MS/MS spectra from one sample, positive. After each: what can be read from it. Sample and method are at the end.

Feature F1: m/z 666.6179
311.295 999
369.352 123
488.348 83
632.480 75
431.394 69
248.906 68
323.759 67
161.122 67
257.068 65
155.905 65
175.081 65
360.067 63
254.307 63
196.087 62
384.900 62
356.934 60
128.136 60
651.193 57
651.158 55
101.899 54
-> A weak lead: CE 18:2, C45H76O2, [M+NH4]+. (p = 0.56). Observed at 28.5 min.

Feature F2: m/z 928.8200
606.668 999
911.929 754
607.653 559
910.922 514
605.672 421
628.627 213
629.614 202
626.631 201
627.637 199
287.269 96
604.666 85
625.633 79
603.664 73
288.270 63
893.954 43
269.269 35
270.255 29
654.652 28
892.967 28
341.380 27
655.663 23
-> Tentative composition C59H108NO6+. The selected precursor is its M+2 isotope peak. Observed at 28.1 min.

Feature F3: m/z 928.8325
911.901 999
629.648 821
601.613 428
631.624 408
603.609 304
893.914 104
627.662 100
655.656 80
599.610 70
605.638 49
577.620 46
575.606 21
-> Tentative composition C59H110NO6+. Observed at 28.3 min.

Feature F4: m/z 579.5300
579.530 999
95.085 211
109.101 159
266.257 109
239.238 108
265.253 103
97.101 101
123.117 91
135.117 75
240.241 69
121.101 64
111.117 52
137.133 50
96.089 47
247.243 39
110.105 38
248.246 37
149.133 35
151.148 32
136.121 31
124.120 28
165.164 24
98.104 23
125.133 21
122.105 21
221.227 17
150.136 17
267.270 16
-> Small ions: 137.133 C10H17+, 135.117 C10H15+, 123.117 C9H15+, 121.101 C9H13+, 111.117 C8H15+, 109.101 C8H13+, 97.101 C7H13+, 95.085 C7H11+. No confident formula. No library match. Observed at 28.3 min.

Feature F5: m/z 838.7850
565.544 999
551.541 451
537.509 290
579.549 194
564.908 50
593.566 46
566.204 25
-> Tentative composition C52H104NO6+. (p = 0.87). Observed at 28.4 min.

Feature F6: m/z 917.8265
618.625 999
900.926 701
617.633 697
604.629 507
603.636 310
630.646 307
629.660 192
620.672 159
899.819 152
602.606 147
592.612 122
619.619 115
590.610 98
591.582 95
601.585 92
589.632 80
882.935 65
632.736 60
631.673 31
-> Neutral losses: H2O to 899.819. Tentative composition C57H109N2O6+. This ion alone may not settle the call. Observed at 28.4 min.

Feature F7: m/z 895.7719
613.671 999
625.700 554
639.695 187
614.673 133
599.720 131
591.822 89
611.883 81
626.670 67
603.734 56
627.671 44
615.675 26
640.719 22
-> Ion formula C56H104NaO6+; adduct and structure open. A better scan would help confirm this. Observed at 28.5 min.

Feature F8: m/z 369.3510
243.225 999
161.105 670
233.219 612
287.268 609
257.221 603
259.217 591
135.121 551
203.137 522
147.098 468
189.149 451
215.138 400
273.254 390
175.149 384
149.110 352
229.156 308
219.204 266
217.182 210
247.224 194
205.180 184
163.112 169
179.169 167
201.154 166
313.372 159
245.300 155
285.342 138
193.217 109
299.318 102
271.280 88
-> Ion formula C27H45+; adduct and structure open. A better scan would help confirm this. Some main peaks are unassigned, so the spectrum may be mixed. Observed at 28.3 min.

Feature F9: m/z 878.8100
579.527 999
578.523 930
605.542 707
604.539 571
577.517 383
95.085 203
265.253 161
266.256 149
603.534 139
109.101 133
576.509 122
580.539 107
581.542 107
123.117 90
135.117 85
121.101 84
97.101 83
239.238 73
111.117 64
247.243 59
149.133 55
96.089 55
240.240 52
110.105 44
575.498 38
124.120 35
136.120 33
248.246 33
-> Tentative composition C55H106NO6+. The selected precursor is its M+2 isotope peak. Observed at 28.3 min.

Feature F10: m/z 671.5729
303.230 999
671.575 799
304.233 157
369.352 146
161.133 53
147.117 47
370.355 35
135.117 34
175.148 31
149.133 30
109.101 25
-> A weak lead: CE 18:2, C45H76O2, [M+Na]+. (p = 0.57). Observed at 28.5 min.

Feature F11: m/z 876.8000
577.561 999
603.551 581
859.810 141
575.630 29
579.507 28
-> Tentative composition C55H106NO6+. A better scan would help confirm this. Observed at 28.2 min.

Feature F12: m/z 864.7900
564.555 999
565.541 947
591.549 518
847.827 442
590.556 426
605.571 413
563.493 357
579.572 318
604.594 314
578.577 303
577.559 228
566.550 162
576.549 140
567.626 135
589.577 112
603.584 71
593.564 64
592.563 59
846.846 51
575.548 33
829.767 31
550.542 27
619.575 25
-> Tentative composition C54H104NO6+. The selected precursor is its M+2 isotope peak. Observed at 28.0 min.

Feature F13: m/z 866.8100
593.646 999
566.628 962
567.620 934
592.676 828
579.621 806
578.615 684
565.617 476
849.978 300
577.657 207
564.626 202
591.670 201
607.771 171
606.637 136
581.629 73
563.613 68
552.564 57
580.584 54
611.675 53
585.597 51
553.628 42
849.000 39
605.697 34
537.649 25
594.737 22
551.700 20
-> Tentative composition C54H106NO6+. The selected precursor is its M+2 isotope peak. Observed at 28.5 min.

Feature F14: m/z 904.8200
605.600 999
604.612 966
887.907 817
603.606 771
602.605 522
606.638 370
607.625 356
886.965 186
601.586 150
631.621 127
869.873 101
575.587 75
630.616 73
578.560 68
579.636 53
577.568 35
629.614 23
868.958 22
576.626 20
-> Tentative composition C57H108NO6+. The selected precursor is its M+2 isotope peak. Observed at 28.3 min.

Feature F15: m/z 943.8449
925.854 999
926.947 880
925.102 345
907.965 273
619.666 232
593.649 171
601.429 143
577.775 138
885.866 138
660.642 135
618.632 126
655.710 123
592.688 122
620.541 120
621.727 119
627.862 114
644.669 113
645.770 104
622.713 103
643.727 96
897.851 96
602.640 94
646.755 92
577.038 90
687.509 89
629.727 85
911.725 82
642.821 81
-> Tentative composition C59H111N2O6+. This ion alone may not settle the call. Observed at 28.3 min.

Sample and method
Source: Homo sapiens
Mass spectrometer: LTQ Velos ETD
Preparation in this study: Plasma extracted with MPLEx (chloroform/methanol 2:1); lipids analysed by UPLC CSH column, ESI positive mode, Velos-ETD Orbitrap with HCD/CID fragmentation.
Material: blood plasma
Method: LC-MS/MS lipidomics, positive mode
Data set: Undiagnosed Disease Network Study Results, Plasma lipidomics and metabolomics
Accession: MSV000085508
